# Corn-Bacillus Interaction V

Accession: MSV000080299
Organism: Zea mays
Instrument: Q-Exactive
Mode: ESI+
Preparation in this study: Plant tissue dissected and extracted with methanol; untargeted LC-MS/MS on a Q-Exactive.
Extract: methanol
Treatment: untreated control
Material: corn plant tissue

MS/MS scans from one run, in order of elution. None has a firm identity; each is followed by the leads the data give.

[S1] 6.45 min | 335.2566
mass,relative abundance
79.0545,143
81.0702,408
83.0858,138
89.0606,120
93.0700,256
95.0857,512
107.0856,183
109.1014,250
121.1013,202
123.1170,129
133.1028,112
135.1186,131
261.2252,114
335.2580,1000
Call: Tentatively the lipid MG 18:3 (C21H36O4, [M+H-H2O]+).
Fragment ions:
- 79.0545 C6H7+
- 81.0702 C6H9+
- 83.0858 C6H11+
- 93.0700 C7H9+
- 95.0857 C7H11+
- 107.0856 C8H11+
- 109.1014 C8H13+
- 123.1170 C9H15+
- 335.2580 precursor

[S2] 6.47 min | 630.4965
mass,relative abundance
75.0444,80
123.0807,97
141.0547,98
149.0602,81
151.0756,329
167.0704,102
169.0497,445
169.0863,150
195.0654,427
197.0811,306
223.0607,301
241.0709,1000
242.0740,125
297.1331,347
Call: Likely formula C35H64O8 ([M+NH4]+, ion C35H68NO8+).
Fragment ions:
- 75.0444 C3H7O2+
- 123.0807 C8H11O+
- 141.0547 C7H9O3+
- 149.0602 C9H9O2+
- 151.0756 C9H11O2+
- 167.0704 C9H11O3+
- 169.0497 C8H9O4+
- 169.0863 C9H13O3+
- 195.0654 C10H11O4+
- 197.0811 C10H13O4+
- 223.0607 C11H11O5+
- 241.0709 C11H13O6+
- 297.1331 C15H21O6+

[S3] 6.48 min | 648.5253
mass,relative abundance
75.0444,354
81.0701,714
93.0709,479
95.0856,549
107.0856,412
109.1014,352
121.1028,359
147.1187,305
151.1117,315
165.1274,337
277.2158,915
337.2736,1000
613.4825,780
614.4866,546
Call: Tentative composition C39H70NO6+.
Fragment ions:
- 75.0444 C3H7O2+
- 81.0701 C6H9+
- 93.0709 C7H9+
- 95.0856 C7H11+
- 107.0856 C8H11+
- 109.1014 C8H13+
- 151.1117 C10H15O+
- 165.1274 C11H17O+
- 277.2158 C18H29O2+
- 337.2736 C21H37O3+
- 613.4825 C39H65O5+ (loss of H2O + NH3)

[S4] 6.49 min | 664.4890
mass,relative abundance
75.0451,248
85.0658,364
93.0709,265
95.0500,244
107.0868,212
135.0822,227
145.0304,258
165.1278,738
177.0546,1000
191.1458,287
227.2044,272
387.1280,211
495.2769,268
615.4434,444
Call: Fragments with one fitting formula: 165.1278 C11H17O+, 95.0500 C6H7O+, 93.0709 C7H9+, 85.0658 C5H9O+, 75.0451 C3H7O2+.

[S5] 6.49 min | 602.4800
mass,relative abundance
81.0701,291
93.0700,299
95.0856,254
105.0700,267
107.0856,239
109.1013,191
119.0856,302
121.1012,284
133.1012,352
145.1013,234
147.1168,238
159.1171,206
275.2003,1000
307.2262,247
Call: Tentative composition C37H64NO5+.
Fragment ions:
- 81.0701 C6H9+
- 93.0700 C7H9+
- 95.0856 C7H11+
- 105.0700 C8H9+
- 107.0856 C8H11+
- 109.1013 C8H13+
- 119.0856 C9H11+
- 133.1012 C10H13+
- 145.1013 C11H13+
- 147.1168 C11H15+
- 159.1171 C12H15+
- 275.2003 C18H27O2+
- 307.2262 C19H31O3+

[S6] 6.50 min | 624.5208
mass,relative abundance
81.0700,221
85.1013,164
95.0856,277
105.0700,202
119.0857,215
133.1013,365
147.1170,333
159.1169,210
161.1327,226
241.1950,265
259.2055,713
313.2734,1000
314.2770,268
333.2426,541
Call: Tentative composition C37H70NO6+.
Fragment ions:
- 81.0700 C6H9+
- 85.1013 C6H13+
- 95.0856 C7H11+
- 105.0700 C8H9+
- 119.0857 C9H11+
- 133.1013 C10H13+
- 147.1170 C11H15+
- 159.1169 C12H15+
- 161.1327 C12H17+
- 241.1950 C18H25+
- 259.2055 C18H27O+
- 313.2734 C19H37O3+
- 333.2426 C21H33O3+

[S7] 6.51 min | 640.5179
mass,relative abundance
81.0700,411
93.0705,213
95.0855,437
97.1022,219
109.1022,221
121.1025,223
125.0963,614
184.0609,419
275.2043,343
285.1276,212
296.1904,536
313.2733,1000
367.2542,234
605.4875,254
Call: Tentative composition C37H70NO7+.
Fragment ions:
- 81.0700 C6H9+
- 93.0705 C7H9+
- 95.0855 C7H11+
- 97.1022 C7H13+
- 109.1022 C8H13+
- 125.0963 C8H13O+
- 184.0609 C8H10NO4+
- 313.2733 C19H37O3+

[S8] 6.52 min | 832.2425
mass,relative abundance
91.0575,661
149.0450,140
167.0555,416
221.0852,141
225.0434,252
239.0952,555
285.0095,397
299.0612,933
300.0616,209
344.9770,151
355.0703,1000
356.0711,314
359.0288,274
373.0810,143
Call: Reads as siloxane background ion.

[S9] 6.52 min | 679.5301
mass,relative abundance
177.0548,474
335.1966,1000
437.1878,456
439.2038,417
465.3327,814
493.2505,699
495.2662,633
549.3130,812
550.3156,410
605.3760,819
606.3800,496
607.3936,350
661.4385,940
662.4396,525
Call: Not annotated.

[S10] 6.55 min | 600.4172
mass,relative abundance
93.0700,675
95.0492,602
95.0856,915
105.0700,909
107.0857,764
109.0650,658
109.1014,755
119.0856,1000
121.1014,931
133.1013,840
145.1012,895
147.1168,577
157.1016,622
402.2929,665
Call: Tentative formulas, best first: C36H59NO4P+ (96% of fragment height). Fragments with one fitting formula: 157.1016 C12H13+, 147.1168 C11H15+, 145.1012 C11H13+, 133.1013 C10H13+, 119.0856 C9H11+, 109.1014 C8H13+, 109.0650 C7H9O+, 107.0857 C8H11+, 105.0700 C8H9+, 95.0856 C7H11+, 93.0700 C7H9+.

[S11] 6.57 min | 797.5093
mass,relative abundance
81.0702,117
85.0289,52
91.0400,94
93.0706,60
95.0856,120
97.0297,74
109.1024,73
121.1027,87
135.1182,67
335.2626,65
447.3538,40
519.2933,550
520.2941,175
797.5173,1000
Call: Fragments with one fitting formula: 95.0856 C7H11+, 93.0706 C7H9+, 91.0400 C3H7O3+, 85.0289 C4H5O2+, 81.0702 C6H9+.

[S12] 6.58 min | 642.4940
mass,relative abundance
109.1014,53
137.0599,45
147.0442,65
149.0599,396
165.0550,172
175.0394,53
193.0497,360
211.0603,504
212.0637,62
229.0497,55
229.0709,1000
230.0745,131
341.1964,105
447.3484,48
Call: Tentative composition C36H68NO8+.
Fragment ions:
- 109.1014 C8H13+
- 137.0599 C8H9O2+
- 147.0442 C9H7O2+
- 149.0599 C9H9O2+
- 165.0550 C9H9O3+
- 175.0394 C10H7O3+
- 193.0497 C10H9O4+
- 211.0603 C10H11O5+
- 229.0497 C13H9O4+
- 229.0709 C10H13O6+
- 341.1964 C18H29O6+
Candidates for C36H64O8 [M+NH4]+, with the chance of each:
- CC(C)CCCCCCCCCCOC(=O)C1CC(C(=O)O)C(C(=O)O)CC1C(=O)OCCCCCCCCCCC(C)C, p=0.11
- something else, p=0.89

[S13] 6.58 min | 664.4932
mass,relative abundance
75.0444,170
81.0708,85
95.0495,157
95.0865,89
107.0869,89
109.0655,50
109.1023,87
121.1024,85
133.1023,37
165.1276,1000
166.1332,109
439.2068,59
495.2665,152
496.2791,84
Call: Fragments with one fitting formula: 95.0865 C7H11+, 95.0495 C6H7O+, 81.0708 C6H9+, 75.0444 C3H7O2+.

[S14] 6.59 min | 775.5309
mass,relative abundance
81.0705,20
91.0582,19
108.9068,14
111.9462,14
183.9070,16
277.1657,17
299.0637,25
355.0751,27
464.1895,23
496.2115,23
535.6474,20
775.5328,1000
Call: Tentative composition C43H76NaO10+. This scan alone may not settle the call.

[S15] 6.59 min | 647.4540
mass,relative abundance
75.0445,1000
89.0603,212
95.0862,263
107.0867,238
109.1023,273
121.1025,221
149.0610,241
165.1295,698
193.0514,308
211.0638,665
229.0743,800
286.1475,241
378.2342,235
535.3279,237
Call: Fragments with one fitting formula: 95.0862 C7H11+, 89.0603 C4H9O2+, 75.0445 C3H7O2+. Often a marker: 89.0603 (polyethylene glycol unit); isomers are possible.

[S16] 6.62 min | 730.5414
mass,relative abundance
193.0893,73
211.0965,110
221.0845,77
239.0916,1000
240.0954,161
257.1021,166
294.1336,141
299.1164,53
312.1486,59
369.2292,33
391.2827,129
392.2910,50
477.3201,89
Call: [M+H]+ of C40H76NO8P; a weak lead is PE-NMe(16:1(9Z)/18:1(11Z)), CCCCCCC=CCCCCCCCCCC(=O)OC(COC(=O)CCCCCCCC=CCCCCCC)COP(=O)(O)OCCNC or something close to it. Likely class: Glycerophospholipids. This scan alone may not settle the call.
Fragment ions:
- 211.0965 C11H15O4+
- 239.0916 C12H15O5+
- 294.1336 C15H20NO5+
- 391.2827 C24H39O4+
- 392.2910 C20H43NO4P+

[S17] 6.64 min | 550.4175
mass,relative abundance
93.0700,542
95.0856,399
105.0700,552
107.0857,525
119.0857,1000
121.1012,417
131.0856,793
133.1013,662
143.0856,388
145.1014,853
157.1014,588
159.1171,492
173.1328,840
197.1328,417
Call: Fragments with one fitting formula: 173.1328 C13H17+, 159.1171 C12H15+, 157.1014 C12H13+, 145.1014 C11H13+, 143.0856 C11H11+, 133.1013 C10H13+, 131.0856 C10H11+, 119.0857 C9H11+, 107.0857 C8H11+, 105.0700 C8H9+, 95.0856 C7H11+, 93.0700 C7H9+.

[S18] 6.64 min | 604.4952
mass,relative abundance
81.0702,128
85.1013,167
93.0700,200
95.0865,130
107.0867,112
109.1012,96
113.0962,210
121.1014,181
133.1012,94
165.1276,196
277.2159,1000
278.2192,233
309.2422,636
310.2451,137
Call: Likely formula C37H62O5 ([M+NH4]+, ion C37H66NO5+).
Fragment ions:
- 81.0702 C6H9+
- 85.1013 C6H13+
- 93.0700 C7H9+
- 95.0865 C7H11+
- 109.1012 C8H13+
- 113.0962 C7H13O+
- 133.1012 C10H13+
- 165.1276 C11H17O+
- 277.2159 C18H29O2+
- 309.2422 C19H33O3+

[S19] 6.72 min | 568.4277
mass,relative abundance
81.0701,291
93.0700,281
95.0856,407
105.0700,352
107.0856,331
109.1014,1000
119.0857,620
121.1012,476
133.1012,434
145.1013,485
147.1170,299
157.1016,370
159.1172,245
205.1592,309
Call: Fragments with one fitting formula: 159.1172 C12H15+, 157.1016 C12H13+, 147.1170 C11H15+, 145.1013 C11H13+, 133.1012 C10H13+, 119.0857 C9H11+, 109.1014 C8H13+, 107.0856 C8H11+, 105.0700 C8H9+, 95.0856 C7H11+, 93.0700 C7H9+, 81.0701 C6H9+.

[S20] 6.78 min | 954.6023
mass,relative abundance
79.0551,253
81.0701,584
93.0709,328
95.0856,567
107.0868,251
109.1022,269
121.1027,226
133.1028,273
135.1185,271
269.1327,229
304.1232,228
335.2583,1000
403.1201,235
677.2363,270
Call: Tentative composition C49H90NNaO13P+. This ion alone may not settle the call.
Fragment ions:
- 79.0551 C6H7+
- 81.0701 C6H9+
- 93.0709 C7H9+
- 95.0856 C7H11+
- 109.1022 C8H13+
- 269.1327 C21H17+
- 335.2583 C21H35O3+

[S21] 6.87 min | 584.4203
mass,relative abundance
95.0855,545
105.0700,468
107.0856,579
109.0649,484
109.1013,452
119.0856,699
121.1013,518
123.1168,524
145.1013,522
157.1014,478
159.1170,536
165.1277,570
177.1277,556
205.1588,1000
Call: Tentative formulas, best first: C29H64NO6P2+ (100% of fragment height). Fragments with one fitting formula: 159.1170 C12H15+, 157.1014 C12H13+, 145.1013 C11H13+, 123.1168 C9H15+, 119.0856 C9H11+, 109.1013 C8H13+, 107.0856 C8H11+, 105.0700 C8H9+, 95.0855 C7H11+.

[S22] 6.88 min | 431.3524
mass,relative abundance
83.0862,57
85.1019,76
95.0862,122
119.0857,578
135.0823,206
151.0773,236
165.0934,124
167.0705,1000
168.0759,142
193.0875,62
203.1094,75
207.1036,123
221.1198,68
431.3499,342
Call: Likely formula C28H46O3 ([M+H]+, ion C28H47O3+). This scan alone may not settle the call.
Fragment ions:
- 83.0862 C6H11+
- 85.1019 C6H13+
- 95.0862 C7H11+
- 119.0857 C9H11+
- 167.0705 C9H11O3+
- 431.3499 precursor
Candidates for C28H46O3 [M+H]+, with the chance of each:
- CC(=CCC1=C(O)C(C)=C(C)C(=O)C1=O)CCCC(C)CCCC(C)CCCC(C)C, p=0.23
- CC1=C(C)C2=C(CCC(C)(CCCC(C)CCCC(C)CCCC(C)C)O2)C(=O)C1=O, p=0.17
- 2-hexadecyl-2,7,8-trimethyl-3,4-dihydrochromene-5,6-dione, CCCCCCCCCCCCCCCCC1(C)CCC2=C(O1)C(C)=C(C)C(=O)C2=O, p=0.03
- something else, p=0.57

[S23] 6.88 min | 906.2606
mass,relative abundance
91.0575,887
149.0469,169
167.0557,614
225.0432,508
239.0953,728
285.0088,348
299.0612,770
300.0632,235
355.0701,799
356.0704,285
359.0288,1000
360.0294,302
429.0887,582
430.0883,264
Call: Reads as siloxane background ion.

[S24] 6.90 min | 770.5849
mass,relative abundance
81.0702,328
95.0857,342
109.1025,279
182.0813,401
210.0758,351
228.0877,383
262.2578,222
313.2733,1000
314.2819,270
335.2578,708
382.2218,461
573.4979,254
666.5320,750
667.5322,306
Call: Fragments with one fitting formula: 95.0857 C7H11+, 81.0702 C6H9+.

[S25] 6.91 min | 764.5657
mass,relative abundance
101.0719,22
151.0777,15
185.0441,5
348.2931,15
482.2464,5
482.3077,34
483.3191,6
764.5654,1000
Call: Probably HexCer 36:2;O3, C42H79NO9, as [M+Na]+. This scan alone may not settle the call.
Fragment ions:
- 185.0441 C8H9O5+
- 482.2464 C23H39NaO9+•
- 482.3077 C24H45NNaO7+
- 764.5654 precursor

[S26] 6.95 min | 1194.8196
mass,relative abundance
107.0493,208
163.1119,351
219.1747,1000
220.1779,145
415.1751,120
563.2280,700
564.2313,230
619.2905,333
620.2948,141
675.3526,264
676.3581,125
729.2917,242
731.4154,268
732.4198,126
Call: Likely Antioxidant 1010, CC(C)(C)c1cc(CCC(=O)OCC(COC(=O)CCc2cc(C(C)(C)C)c(O)c(C(C)(C)C)c2)(COC(=O)CCc2cc(C(C)(C)C)c(O)c(C(C)(C)C)c2)COC(=O)CCc2cc(C(C)(C)C)c(O)c(C(C)(C)C)c2)cc(C(C)(C)C)c1O (C73H108O12, [M+NH4]+).
Fragment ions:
- 107.0493 C7H7O+ hydroxybenzyl
- 163.1119 C11H15O+
- 219.1747 C15H23O+ (*Cc1cc(C(C)(C)C)c(O)c(C(C)(C)C)c1)
- 415.1751 C23H27O7+
- 675.3526 C40H51O9+
- 729.2917 C41H45O12+
- 731.4154 C44H59O9+
Candidates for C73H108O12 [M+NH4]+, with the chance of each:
- Antioxidant 1010, CC(C)(C)c1cc(CCC(=O)OCC(COC(=O)CCc2cc(C(C)(C)C)c(O)c(C(C)(C)C)c2)(COC(=O)CCc2cc(C(C)(C)C)c(O)c(C(C)(C)C)c2)COC(=O)CCc2cc(C(C)(C)C)c(O)c(C(C)(C)C)c2)cc(C(C)(C)C)c1O, p=0.83
- something else, p=0.17

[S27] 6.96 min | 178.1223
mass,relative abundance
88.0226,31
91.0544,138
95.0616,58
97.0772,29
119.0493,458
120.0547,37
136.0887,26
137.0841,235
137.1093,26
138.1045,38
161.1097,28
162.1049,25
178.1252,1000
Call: Tentative formulas, best first: C11H16NO+ (57% of fragment height). Top candidate: [M+H]+ of C11H15NO. Under C11H16NO+: fragments: 119.0493 C8H7O+, 91.0544 C7H7+. Mass differences fit C3H9N to 119.0493.
